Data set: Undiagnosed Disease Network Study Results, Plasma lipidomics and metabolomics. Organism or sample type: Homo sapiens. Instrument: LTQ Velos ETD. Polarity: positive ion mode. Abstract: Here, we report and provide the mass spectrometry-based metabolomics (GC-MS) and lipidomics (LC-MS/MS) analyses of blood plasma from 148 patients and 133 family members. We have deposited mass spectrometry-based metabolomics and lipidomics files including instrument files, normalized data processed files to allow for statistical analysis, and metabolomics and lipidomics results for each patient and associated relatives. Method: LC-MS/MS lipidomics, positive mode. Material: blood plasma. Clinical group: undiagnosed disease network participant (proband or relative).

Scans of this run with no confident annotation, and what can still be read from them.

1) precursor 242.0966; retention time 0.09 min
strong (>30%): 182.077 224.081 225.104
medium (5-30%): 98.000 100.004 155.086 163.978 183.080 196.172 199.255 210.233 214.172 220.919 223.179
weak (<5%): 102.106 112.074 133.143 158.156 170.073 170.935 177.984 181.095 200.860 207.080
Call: Precursor loses C2H4O2 to 182.077.

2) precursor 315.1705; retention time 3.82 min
strong (>30%): 182.097 [C13H12N+]
medium (5-30%): 187.112 [C13H15O+]
weak (<5%): 167.073
Call: Likely formula C18H22N2O3 ([M+H]+, ion C18H23N2O3+).

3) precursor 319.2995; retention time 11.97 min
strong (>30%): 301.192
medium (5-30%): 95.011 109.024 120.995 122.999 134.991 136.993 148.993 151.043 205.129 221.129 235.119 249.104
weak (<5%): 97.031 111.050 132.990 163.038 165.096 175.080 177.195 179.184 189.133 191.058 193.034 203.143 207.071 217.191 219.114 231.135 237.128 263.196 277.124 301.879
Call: Composition C22H39O+; not identified further. A better scan would help confirm this. Much of the strong signal is not assigned to this ion.

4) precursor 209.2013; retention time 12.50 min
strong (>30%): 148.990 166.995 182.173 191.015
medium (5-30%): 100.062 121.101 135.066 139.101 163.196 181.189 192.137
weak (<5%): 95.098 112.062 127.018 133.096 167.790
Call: Precursor loses CH2O2 to 163.196. Small ions: 121.101 C9H13+.
